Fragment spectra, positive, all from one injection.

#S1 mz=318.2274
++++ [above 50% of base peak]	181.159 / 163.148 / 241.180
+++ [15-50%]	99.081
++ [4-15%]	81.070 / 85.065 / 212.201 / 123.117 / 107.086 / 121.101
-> Small ions: 123.117 C9H15+, 107.086 C8H11+, 99.081 C6H11O+, 85.065 C5H9O+, 81.070 C6H9+. Elutes at 6.0 min.

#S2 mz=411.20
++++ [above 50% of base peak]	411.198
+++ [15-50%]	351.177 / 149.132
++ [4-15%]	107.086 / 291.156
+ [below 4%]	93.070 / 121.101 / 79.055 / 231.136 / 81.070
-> Small ions: 149.132 C11H17+, 121.101 C9H13+, 107.086 C8H11+, 93.070 C7H9+, 79.055 C6H7+. Elutes at 6.0 min.

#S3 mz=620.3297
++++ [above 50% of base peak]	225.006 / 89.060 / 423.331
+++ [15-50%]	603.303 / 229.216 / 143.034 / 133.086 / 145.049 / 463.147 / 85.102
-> Small ions: 133.086 C6H13O3+, 89.060 C4H9O2+, 85.102 C6H13+. Elutes at 6.0 min.

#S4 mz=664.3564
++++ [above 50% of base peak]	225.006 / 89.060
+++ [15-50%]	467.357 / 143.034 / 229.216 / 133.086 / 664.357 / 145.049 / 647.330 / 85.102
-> Small ions: 133.086 C6H13O3+, 89.060 C4H9O2+, 85.102 C6H13+. Elutes at 6.0 min.

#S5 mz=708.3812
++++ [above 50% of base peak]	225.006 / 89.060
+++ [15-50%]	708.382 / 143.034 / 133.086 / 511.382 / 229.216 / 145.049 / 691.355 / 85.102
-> Small ions: 133.086 C6H13O3+, 89.060 C4H9O2+, 85.102 C6H13+. Elutes at 6.0 min.

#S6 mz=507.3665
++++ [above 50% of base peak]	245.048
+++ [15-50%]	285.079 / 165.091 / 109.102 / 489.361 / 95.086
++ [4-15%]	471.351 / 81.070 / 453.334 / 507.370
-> Small ions: 109.102 C8H13+, 95.086 C7H11+, 81.070 C6H9+. Elutes at 6.0 min.

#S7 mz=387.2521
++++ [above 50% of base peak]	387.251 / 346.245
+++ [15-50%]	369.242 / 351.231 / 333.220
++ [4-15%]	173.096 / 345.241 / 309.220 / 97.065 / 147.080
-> Small ions: 97.065 C6H9O+. Elutes at 6.0 min.

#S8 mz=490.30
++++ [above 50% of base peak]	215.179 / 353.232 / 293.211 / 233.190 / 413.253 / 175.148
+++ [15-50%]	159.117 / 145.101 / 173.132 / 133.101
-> Small ions: 173.132 C13H17+, 159.117 C12H15+, 145.101 C11H13+, 133.101 C10H13+. Elutes at 6.1 min.

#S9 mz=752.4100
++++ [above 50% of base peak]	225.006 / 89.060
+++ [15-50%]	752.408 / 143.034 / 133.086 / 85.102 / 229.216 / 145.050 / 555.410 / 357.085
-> Small ions: 145.050 C6H9O4+, 133.086 C6H13O3+, 89.060 C4H9O2+, 85.102 C6H13+. Elutes at 6.1 min.

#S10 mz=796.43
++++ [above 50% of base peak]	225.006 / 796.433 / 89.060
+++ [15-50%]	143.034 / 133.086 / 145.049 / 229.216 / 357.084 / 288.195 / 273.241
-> Small ions: 133.086 C6H13O3+, 89.060 C4H9O2+. Elutes at 6.1 min.

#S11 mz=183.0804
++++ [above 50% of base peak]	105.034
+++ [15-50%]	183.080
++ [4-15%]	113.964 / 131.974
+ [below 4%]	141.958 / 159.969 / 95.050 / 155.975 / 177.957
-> No confident match or formula. Elutes at 6.1 min.

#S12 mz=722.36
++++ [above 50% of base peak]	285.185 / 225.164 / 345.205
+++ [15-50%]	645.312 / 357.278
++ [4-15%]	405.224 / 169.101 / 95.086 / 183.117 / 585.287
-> Small ions: 169.101 C13H13+, 95.086 C7H11+. Elutes at 6.1 min.

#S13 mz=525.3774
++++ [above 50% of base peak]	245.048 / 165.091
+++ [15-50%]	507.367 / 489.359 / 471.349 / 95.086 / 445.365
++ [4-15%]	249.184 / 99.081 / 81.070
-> Small ions: 99.081 C6H11O+, 95.086 C7H11+, 81.070 C6H9+. Elutes at 6.1 min.

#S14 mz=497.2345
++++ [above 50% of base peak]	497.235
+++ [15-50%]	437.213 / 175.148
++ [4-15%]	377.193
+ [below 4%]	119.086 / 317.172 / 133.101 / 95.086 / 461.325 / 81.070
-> Small ions: 133.101 C10H13+, 119.086 C9H11+, 95.086 C7H11+, 81.070 C6H9+. Elutes at 6.1 min.

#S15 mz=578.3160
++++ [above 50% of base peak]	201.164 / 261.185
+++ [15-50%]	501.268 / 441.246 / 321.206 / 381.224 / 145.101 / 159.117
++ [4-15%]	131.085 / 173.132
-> Small ions: 173.132 C13H17+, 159.117 C12H15+, 145.101 C11H13+, 131.085 C10H11+. Elutes at 6.2 min.

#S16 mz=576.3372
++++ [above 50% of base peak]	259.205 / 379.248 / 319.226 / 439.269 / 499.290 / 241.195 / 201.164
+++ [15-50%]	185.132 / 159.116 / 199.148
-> Small ions: 159.116 C12H15+. Elutes at 6.2 min.

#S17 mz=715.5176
++++ [above 50% of base peak]	117.091
+++ [15-50%]	175.133 / 233.174
++ [4-15%]	115.076 / 291.216 / 89.060 / 133.087
+ [below 4%]	101.097 / 447.347 / 81.034
-> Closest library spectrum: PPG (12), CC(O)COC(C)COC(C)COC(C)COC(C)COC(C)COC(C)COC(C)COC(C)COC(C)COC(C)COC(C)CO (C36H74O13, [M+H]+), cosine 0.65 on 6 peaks; too weak to name it. Small ions: 133.087 C6H13O3+, 117.091 C6H13O2+, 115.076 C6H11O2+, 89.060 C4H9O2+. Elutes at 6.2 min.

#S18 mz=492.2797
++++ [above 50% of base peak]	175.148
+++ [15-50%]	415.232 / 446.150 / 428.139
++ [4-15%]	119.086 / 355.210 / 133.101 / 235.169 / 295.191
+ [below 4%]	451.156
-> Small ions: 133.101 C10H13+, 119.086 C9H11+. Elutes at 6.2 min.

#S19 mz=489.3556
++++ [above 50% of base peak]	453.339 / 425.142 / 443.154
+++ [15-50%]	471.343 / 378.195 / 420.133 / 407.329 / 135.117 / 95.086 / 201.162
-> Small ions: 135.117 C10H15+, 95.086 C7H11+. Elutes at 6.2 min.

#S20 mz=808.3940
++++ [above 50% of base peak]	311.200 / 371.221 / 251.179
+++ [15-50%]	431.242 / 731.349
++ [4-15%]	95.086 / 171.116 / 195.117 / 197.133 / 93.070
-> Small ions: 171.116 C13H15+, 95.086 C7H11+, 93.070 C7H9+. Elutes at 6.2 min.

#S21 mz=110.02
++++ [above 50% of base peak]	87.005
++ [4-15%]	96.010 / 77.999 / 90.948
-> Probably not a sample metabolite as such: magnesium adduct ion, MgC2H4N3O+. (p = 0.92). Elutes at 6.2 min.

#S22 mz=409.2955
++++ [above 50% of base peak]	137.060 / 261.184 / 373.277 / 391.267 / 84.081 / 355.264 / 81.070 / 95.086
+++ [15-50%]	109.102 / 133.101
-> Small ions: 133.101 C10H13+, 109.102 C8H13+, 95.086 C7H11+, 84.081 C5H10N+, 81.070 C6H9+. Elutes at 6.2 min.

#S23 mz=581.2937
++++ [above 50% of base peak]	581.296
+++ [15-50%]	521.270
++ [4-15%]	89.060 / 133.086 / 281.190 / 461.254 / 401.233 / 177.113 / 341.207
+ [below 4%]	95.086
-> Small ions: 133.086 C6H13O3+, 95.086 C7H11+, 89.060 C4H9O2+. Elutes at 6.3 min.

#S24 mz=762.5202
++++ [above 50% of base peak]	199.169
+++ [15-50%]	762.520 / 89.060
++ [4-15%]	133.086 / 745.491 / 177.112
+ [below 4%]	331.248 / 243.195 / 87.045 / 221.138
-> Small ions: 133.086 C6H13O3+, 89.060 C4H9O2+. Elutes at 6.3 min.

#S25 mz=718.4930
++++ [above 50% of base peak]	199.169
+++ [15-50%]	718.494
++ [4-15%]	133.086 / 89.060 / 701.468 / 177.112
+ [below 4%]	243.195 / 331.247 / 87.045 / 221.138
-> Small ions: 133.086 C6H13O3+, 89.060 C4H9O2+. Elutes at 6.3 min.

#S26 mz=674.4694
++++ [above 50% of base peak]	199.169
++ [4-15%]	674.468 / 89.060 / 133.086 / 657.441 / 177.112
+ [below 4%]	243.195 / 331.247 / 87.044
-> Small ions: 133.086 C6H13O3+, 89.060 C4H9O2+. Elutes at 6.3 min.

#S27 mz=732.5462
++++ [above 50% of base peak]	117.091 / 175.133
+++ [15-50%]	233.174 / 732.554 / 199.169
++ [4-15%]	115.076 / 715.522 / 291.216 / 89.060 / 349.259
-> Small ions: 117.091 C6H13O2+, 115.076 C6H11O2+, 89.060 C4H9O2+. Elutes at 6.3 min.

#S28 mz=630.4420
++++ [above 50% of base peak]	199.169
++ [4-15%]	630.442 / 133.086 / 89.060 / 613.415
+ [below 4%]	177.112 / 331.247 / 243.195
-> Small ions: 133.086 C6H13O3+, 89.060 C4H9O2+. Elutes at 6.3 min.

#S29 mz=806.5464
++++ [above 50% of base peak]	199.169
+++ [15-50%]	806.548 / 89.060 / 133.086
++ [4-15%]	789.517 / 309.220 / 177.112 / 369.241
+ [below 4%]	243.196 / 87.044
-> Small ions: 133.086 C6H13O3+, 89.060 C4H9O2+. Elutes at 6.3 min.

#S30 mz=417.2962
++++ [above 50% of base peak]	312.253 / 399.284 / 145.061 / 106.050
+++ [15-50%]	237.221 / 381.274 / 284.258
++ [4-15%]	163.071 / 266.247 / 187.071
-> Small ions: 145.061 C5H9N2O3+, 106.050 C3H8NO3+. Elutes at 6.3 min.

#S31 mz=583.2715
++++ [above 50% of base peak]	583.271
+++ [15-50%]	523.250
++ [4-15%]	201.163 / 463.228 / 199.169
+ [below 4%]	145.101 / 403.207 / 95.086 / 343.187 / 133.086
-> Small ions: 145.101 C11H13+, 133.086 C6H13O3+, 95.086 C7H11+. Elutes at 6.3 min.

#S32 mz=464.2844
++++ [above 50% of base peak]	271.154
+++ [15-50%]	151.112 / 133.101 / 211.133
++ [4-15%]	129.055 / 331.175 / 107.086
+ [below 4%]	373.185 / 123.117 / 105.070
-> Small ions: 151.112 C10H15O+, 133.101 C10H13+, 129.055 C6H9O3+, 107.086 C8H11+. Elutes at 6.4 min.

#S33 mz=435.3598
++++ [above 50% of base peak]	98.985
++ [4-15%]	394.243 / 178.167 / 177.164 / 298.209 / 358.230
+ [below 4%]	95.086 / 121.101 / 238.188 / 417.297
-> Unknown. Elutes at 6.4 min.

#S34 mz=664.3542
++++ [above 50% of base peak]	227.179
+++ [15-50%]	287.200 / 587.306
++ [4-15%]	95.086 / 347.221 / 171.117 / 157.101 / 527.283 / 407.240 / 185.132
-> Small ions: 171.117 C13H15+, 157.101 C12H13+, 95.086 C7H11+. Elutes at 6.4 min.

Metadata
Organism: Homo sapiens
Mass spectrometer: Q Exactive
Material: feces
Method: Q Exactive
Title: AMG SeedGrant
Keywords: fecal, American gut, uk gut
